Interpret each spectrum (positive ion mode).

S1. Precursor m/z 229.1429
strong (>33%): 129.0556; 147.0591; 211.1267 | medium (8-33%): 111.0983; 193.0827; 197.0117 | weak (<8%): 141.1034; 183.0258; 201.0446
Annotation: Ion formula probably C12H21O4+. A better scan would help confirm this. Much of the strong signal is not assigned to this ion. Retention time: 9.5 min.

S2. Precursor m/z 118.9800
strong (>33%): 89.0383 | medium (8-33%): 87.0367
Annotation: Reads as inorganic or metal-containing ion. A better scan would help confirm this. Retention time: 9.5 min.

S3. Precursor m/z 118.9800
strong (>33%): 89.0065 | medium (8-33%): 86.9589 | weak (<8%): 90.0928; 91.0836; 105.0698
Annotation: Reads as inorganic or metal-containing ion. A better scan would help confirm this. Retention time: 9.5 min.

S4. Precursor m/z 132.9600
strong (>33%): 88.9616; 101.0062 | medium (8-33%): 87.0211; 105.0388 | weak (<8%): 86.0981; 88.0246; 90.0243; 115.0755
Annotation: Reads as inorganic or metal-containing ion. A better scan would help confirm this. Retention time: 9.5 min.

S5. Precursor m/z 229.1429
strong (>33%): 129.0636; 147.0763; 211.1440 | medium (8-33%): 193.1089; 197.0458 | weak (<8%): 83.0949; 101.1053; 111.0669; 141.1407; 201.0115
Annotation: Ion formula probably C12H21O4+. A better scan would help confirm this. Much of the strong signal is not assigned to this ion. Retention time: 9.5 min.

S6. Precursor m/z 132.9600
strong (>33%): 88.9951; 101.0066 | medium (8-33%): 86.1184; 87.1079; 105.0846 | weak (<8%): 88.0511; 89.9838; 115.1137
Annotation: Reads as inorganic or metal-containing ion. A better scan would help confirm this. Retention time: 9.5 min.

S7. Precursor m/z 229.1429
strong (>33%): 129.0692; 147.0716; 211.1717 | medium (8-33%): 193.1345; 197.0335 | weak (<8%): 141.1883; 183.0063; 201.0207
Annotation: Ion formula probably C12H21O4+. A better scan would help confirm this. Much of the strong signal is not assigned to this ion. Retention time: 9.5 min.

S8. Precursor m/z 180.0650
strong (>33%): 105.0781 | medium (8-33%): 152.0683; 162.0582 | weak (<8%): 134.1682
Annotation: The ion is C9H10NO3+. A better scan would help confirm this. Much of the strong signal is not assigned to this ion. Retention time: 9.5 min.

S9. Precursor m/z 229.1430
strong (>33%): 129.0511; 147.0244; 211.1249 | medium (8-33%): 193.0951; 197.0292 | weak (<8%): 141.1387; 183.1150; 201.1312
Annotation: Ion formula probably C12H21O4+. A better scan would help confirm this. Much of the strong signal is not assigned to this ion. Retention time: 9.5 min.

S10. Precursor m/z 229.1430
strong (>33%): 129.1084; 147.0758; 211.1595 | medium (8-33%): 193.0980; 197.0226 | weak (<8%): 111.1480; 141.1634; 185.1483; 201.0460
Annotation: Ion formula probably C12H21O4+. A better scan would help confirm this. Much of the strong signal is not assigned to this ion. Retention time: 9.4 min.

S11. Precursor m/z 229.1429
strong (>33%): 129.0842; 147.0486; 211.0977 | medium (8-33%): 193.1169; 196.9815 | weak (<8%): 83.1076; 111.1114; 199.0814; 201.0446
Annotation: Ion formula probably C12H21O4+. A better scan would help confirm this. Much of the strong signal is not assigned to this ion. Retention time: 9.4 min.

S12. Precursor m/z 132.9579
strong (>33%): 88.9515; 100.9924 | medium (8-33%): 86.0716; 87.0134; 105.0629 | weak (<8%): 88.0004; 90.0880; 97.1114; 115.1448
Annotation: Reads as inorganic or metal-containing ion. A better scan would help confirm this. Retention time: 9.5 min.

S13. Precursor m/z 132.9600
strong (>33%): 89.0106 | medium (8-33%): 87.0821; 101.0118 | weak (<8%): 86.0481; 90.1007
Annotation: Reads as inorganic or metal-containing ion. A better scan would help confirm this. Retention time: 9.4 min.

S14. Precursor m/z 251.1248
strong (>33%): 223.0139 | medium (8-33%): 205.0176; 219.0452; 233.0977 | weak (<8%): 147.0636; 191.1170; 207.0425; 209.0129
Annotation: The ion is C12H20NaO4+. This ion alone may not settle the call. Much of the strong signal is not assigned to this ion. Retention time: 9.4 min.

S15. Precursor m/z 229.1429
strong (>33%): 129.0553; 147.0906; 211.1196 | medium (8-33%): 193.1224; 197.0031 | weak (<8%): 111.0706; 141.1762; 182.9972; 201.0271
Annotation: Ion formula probably C12H21O4+. A better scan would help confirm this. Much of the strong signal is not assigned to this ion. Retention time: 9.4 min.

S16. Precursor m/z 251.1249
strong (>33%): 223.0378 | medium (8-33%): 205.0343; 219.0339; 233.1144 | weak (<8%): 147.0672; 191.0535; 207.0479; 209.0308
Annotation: The ion is C12H20NaO4+. This ion alone may not settle the call. Much of the strong signal is not assigned to this ion. Retention time: 9.4 min.

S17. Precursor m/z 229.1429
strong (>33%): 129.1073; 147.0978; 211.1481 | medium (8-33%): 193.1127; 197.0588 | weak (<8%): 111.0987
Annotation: Ion formula probably C12H21O4+. A better scan would help confirm this. Much of the strong signal is not assigned to this ion. Retention time: 9.5 min.

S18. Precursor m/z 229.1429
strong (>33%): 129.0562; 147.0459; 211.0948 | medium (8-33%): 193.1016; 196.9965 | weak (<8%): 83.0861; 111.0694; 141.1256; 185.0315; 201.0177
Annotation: Ion formula probably C12H21O4+. A better scan would help confirm this. Much of the strong signal is not assigned to this ion. Retention time: 9.4 min.

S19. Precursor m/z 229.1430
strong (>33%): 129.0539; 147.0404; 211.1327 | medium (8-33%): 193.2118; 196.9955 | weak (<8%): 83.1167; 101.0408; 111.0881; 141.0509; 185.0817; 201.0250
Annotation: Ion formula probably C12H21O4+. A better scan would help confirm this. Retention time: 9.4 min.
Peaks: 129.0539 C6H9O3+ | 211.1327 C12H19O3+ (loss of H2O)

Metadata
Source: Homo sapiens
Acquired on: LTQ Orbitrap Velos (Thermo Scientific)
Preparation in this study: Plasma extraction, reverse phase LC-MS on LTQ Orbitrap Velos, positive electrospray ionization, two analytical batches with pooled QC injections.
Material: maternal plasma
Dataset: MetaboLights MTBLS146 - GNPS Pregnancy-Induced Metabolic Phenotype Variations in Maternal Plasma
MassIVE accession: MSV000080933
